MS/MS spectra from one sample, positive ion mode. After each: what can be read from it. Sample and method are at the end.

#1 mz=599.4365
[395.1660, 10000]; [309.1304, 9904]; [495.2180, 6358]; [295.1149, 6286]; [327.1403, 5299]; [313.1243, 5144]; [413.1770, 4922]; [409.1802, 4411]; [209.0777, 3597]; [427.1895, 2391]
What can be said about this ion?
Tentative composition C30H63O11+. A better scan would help confirm this. Observed at 8.4 min.

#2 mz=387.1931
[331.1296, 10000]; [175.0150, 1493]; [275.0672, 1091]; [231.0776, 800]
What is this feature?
Tentative composition C21H32KO4+. This ion alone may not settle the call. Observed at 8.4 min.
Annotated peaks: 331.1296 C17H24KO4+ (C4H8 lost) | 275.0672 C13H16KO4+ | 231.0776 C12H16KO2+ | 175.0150 C8H8KO2+

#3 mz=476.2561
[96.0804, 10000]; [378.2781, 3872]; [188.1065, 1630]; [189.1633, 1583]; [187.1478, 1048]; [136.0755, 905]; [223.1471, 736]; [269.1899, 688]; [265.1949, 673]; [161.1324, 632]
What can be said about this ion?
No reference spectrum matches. No formula scored well. Losses from the precursor: H3PO4 to 378.2781. Fragments with one fitting formula: 161.1324 C12H17+, 136.0755 C8H10NO+, 96.0804 C6H10N+. Observed at 8.5 min.

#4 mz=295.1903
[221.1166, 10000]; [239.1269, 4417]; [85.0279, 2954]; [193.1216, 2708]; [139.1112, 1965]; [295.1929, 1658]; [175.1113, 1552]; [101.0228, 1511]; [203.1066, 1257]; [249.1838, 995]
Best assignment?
Likely formula C17H26O4 ([M+H]+, ion C17H27O4+). Observed at 8.5 min.
Annotated peaks: 249.1838 C16H25O2+ (CH2O2 lost) | 239.1269 C13H19O4+ (C4H8 lost) | 221.1166 C13H17O3+ (C4H10O lost) | 193.1216 C12H17O2+ | 175.1113 C12H15O+ | 139.1112 C9H15O+ | 101.0228 C4H5O3+ | 85.0279 C4H5O2+

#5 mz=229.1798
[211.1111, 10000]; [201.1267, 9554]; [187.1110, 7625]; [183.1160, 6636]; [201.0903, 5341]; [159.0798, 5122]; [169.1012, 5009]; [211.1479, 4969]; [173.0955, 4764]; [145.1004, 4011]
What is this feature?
The ion is C13H25O3+. A better scan would help confirm this. Observed at 8.5 min.

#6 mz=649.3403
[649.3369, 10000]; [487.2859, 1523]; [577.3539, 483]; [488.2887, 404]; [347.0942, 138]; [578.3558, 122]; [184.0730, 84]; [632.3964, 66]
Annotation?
Likely formula C29H54O14 ([M+Na]+, ion C29H54NaO14+). Observed at 8.5 min.
Annotated peaks: 649.3369 precursor | 577.3539 C27H54NaO11+ (C2O3 lost) | 487.2859 C23H44NaO9+ | 347.0942 C12H20NaO10+

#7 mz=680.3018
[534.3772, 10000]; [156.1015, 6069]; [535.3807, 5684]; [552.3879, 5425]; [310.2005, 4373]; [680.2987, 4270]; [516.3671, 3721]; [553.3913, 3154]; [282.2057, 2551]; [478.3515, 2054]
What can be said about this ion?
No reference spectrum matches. No formula scored well. Fragments with one fitting formula: 156.1015 C8H14NO2+. Observed at 8.6 min.

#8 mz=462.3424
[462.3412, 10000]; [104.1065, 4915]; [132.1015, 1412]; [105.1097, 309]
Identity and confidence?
[M+H]+ of C24H47NO7; a weak lead is LDGCC 14:0, CCCCCCCCCCCCCC(=O)OCC(O)COC(OCC[N+](C)(C)C)C(=O)[O-] or something close to it. Observed at 8.7 min.
Possible structures for C24H47NO7 [M+H]+ (probability): 0.63 LDGCC 14:0, CCCCCCCCCCCCCC(=O)OCC(O)COC(OCC[N+](C)(C)C)C(=O)[O-] | 0.37 not listed
Annotated peaks: 462.3412 precursor | 132.1015 C6H14NO2+ | 104.1065 C5H14NO+

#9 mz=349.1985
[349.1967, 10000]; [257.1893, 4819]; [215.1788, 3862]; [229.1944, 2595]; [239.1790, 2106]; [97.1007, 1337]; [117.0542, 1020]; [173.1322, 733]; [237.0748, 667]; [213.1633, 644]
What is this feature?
Tentative composition C18H30NaO5+. A better scan would help confirm this. Observed at 8.7 min.
Annotated peaks: 349.1967 precursor | 257.1893 C18H25O+ (H5NaO4 lost) | 229.1944 C17H25+ | 215.1788 C16H23+ | 213.1633 C16H21+ | 173.1322 C13H17+ | 117.0542 C5H9O3+ | 97.1007 C7H13+

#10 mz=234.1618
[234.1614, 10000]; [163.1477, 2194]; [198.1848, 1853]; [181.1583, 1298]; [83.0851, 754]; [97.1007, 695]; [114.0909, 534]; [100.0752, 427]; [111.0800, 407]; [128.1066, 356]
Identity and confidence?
Tentative composition C12H25ClNO+. Observed at 8.7 min.
Annotated peaks: 234.1614 precursor | 198.1848 C12H24NO+ (HCl lost) | 128.1066 C7H14NO+ | 114.0909 C6H12NO+ | 111.0800 C7H11O+ | 100.0752 C5H10NO+ | 97.1007 C7H13+ | 83.0851 C6H11+

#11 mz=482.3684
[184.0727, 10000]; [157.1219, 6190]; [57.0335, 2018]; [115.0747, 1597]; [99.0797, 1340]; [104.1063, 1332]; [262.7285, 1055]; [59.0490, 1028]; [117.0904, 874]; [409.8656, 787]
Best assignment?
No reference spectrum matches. No formula scored well. Fragments with one fitting formula: 157.1219 C9H17O2+, 117.0904 C6H13O2+, 115.0747 C6H11O2+, 104.1063 C5H14NO+, 99.0797 C6H11O+, 59.0490 C3H7O+, 57.0335 C3H5O+. Observed at 8.8 min.

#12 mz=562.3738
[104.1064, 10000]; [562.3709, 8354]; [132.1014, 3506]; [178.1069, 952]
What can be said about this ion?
Tentative composition C32H52NO7+. Observed at 8.9 min.
Annotated peaks: 562.3709 precursor | 178.1069 C7H16NO4+ | 132.1014 C6H14NO2+ | 104.1064 C5H14NO+

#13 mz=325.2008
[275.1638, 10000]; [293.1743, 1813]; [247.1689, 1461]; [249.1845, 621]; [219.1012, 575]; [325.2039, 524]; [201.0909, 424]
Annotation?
Likely formula C18H28O5 ([M+H]+, ion C18H29O5+). Observed at 8.9 min.
Annotated peaks: 293.1743 C17H25O4+ (CH4O lost) | 275.1638 C17H23O3+ (CH6O2 lost) | 249.1845 C16H25O2+ (C2H4O3 lost) | 247.1689 C16H23O2+ (C2H6O3 lost)

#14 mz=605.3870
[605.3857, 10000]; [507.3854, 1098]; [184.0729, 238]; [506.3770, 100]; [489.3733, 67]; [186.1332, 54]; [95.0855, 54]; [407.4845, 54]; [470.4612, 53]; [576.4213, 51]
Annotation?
The ion is C29H58NaO11+. This ion alone may not settle the call. Observed at 8.9 min.

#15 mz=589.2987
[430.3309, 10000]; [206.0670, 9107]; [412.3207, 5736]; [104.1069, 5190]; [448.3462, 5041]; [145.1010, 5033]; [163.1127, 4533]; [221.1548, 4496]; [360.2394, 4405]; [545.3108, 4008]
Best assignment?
Tentative composition C30H46NaO10+. A better scan would help confirm this. Observed at 8.9 min.

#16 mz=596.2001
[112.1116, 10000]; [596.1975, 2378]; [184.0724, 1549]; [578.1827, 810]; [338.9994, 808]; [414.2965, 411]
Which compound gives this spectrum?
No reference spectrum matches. Ranked ion formulas (unconfirmed): C31H31N3NaO8+ (score 0.24, explains 62%). Fragments with one fitting formula: 112.1116 C7H14N+. Observed at 8.9 min.

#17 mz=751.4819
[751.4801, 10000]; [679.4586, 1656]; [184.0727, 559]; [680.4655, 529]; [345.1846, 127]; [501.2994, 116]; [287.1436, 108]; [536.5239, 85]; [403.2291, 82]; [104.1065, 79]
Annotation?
Tentative composition C44H68N2O6P+. A better scan would help confirm this. Observed at 9.0 min.
Annotated peaks: 751.4801 precursor | 680.4655 C41H65N2O4P+• | 679.4586 C41H64N2O4P+ (C3H4O2 lost) | 345.1846 C24H25O2+ | 184.0727 C5H15NO4P+ | 104.1065 C5H14NO+

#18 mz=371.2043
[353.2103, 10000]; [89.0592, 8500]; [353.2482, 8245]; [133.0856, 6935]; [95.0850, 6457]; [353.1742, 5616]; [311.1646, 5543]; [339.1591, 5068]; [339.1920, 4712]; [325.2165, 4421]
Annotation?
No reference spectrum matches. No formula scored well. Fragments with one fitting formula: 133.0856 C6H13O3+, 95.0850 C7H11+, 89.0592 C4H9O2+. Often a marker: 133.0856 (polyethylene glycol unit), 89.0592 (polyethylene glycol unit); isomers are possible. Observed at 9.0 min.

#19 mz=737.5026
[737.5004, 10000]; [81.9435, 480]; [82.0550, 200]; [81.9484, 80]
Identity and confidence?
The ion is C36H74NaO13+. This ion alone may not settle the call. Observed at 9.0 min.

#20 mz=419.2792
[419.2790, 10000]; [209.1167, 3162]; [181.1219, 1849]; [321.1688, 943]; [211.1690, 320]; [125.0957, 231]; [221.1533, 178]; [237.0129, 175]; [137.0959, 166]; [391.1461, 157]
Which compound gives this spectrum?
Likely smenopyrone, CCc1oc(C(C)C(O)C(C)C2=C(C)C(=O)C(C)C(C(C)CC)O2)c(C)c(=O)c1C or a close isomer (C25H38O5, [M+H]+). Class: Prenol lipids. Observed at 9.1 min.
Possible structures for C25H38O5 [M+H]+ (probability): 0.39 smenopyrone, CCc1oc(C(C)C(O)C(C)C2=C(C)C(=O)C(C)C(C(C)CC)O2)c(C)c(=O)c1C | 0.61 not listed
Annotated peaks: 419.2790 precursor | 321.1688 C18H25O5+ (C7H14 lost) | 221.1533 C14H21O2+ | 211.1690 C13H23O2+ | 209.1167 C12H17O3+ | 181.1219 C11H17O2+ | 137.0959 C9H13O+ | 125.0957 C8H13O+

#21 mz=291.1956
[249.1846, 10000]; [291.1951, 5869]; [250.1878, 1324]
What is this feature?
Likely Octinoxate, CCCCC(CC)COC(=O)C=Cc1ccc(OC)cc1 (C18H26O3, [M+H]+). A better scan would help confirm this. Observed at 9.1 min.
Possible structures for C18H26O3 [M+H]+ (probability): 0.83 Octinoxate, CCCCC(CC)COC(=O)C=Cc1ccc(OC)cc1 | 0.04 COc1cc(C)c(OC(C)=O)c2c1C(C)CCC2C(C)C | 0.13 not listed
Annotated peaks: 291.1951 precursor | 249.1846 C16H25O2+ (C2H2O lost)

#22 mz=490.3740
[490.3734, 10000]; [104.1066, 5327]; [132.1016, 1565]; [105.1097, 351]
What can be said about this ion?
Likely LDGCC 16:0, CCCCCCCCCCCCCCCC(=O)OCC(O)COC(OCC[N+](C)(C)C)C(=O)[O-] or a close isomer (C26H51NO7, [M+H]+). Observed at 9.2 min.
Possible structures for C26H51NO7 [M+H]+ (probability): 0.84 LDGCC 16:0, CCCCCCCCCCCCCCCC(=O)OCC(O)COC(OCC[N+](C)(C)C)C(=O)[O-] | 0.16 not listed
Annotated peaks: 490.3734 precursor | 132.1016 C6H14NO2+ | 104.1066 C5H14NO+

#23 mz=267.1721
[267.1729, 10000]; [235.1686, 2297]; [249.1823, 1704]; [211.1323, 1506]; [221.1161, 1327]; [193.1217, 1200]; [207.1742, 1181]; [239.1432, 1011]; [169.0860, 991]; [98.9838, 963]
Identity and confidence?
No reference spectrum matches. No formula scored well. Observed at 9.2 min.

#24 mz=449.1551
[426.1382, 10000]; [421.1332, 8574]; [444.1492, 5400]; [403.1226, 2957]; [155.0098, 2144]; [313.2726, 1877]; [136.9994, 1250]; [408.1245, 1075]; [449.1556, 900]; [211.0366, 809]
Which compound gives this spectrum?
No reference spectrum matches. No formula scored well. Observed at 9.5 min.

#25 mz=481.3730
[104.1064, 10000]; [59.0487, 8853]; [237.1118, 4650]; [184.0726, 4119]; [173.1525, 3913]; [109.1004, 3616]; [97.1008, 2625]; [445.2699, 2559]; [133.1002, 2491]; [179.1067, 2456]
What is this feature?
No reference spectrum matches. No formula scored well. Fragments with one fitting formula: 173.1525 C10H21O2+, 109.1004 C8H13+, 104.1064 C5H14NO+, 97.1008 C7H13+, 59.0487 C3H7O+. Often a marker: 104.1064 (choline); isomers are possible. Observed at 9.5 min.

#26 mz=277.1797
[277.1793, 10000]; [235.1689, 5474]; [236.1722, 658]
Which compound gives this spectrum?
Likely formula C17H24O3 ([M+H]+, ion C17H25O3+). Observed at 9.5 min.
Possible structures for C17H24O3 [M+H]+ (probability): 0.09 (3,6-ditert-butyl-2-formylphenyl) acetate, CC(=O)Oc1c(C(C)(C)C)ccc(C(C)(C)C)c1C=O | 0.04 (2,6-ditert-butyl-4-formylphenyl) acetate, CC(=O)Oc1c(C(C)(C)C)cc(C=O)cc1C(C)(C)C | 0.03 CC(=O)OC=C1C=C(C(C)(C)C)C(=O)C(C(C)(C)C)=C1 | 0.84 not listed
Annotated peaks: 277.1793 precursor | 235.1689 C15H23O2+ (C2H2O lost)

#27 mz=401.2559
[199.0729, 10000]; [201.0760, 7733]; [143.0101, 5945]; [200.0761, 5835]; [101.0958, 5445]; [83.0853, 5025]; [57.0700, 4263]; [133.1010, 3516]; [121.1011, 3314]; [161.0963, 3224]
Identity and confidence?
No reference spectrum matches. No formula scored well. Fragments with one fitting formula: 133.1010 C10H13+, 121.1011 C9H13+, 101.0958 C6H13O+, 83.0853 C6H11+, 57.0700 C4H9+. Observed at 9.6 min.

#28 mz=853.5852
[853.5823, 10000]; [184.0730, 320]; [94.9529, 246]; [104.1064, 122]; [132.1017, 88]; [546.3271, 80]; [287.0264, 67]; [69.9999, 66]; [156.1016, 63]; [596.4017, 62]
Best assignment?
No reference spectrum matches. No formula scored well. Fragments with one fitting formula: 156.1016 C8H14NO2+, 132.1017 C6H14NO2+, 104.1064 C5H14NO+. Often a marker: 104.1064 (choline); isomers are possible. Observed at 9.6 min.

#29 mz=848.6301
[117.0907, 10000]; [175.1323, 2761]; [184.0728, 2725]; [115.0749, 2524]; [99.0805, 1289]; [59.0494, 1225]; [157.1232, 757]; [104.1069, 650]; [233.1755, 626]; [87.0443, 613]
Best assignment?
Likely CC(O)COC(C)COC(C)COC(C)COC(C)COC(C)COC(C)COC(C)COC(C)COC(C)COC(C)COC(C)COC(C)COC(C)CO (C42H86O15, [M+NH4]+). Observed at 9.6 min.
Possible structures for C42H86O15 [M+NH4]+ (probability): 0.75 CC(O)COC(C)COC(C)COC(C)COC(C)COC(C)COC(C)COC(C)COC(C)COC(C)COC(C)COC(C)COC(C)COC(C)CO | 0.25 not listed
Annotated peaks: 184.0728 C9H12O4+• | 175.1323 C9H19O3+ | 117.0907 C6H13O2+ | 115.0749 C6H11O2+ | 99.0805 C6H11O+ | 87.0443 C4H7O2+ | 59.0494 C3H7O+

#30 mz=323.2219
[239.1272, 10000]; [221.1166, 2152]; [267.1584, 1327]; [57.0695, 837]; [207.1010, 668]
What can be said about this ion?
Likely formula C19H30O4 ([M+H]+, ion C19H31O4+). Observed at 9.6 min.
Annotated peaks: 267.1584 C15H23O4+ (C4H8 lost) | 239.1272 C13H19O4+ (C6H12 lost) | 221.1166 C13H17O3+ | 207.1010 C12H15O3+ | 57.0695 C4H9+

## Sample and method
Source given for the study: environmental samples
MS platform: LTQ Orbitrap Elite
Material: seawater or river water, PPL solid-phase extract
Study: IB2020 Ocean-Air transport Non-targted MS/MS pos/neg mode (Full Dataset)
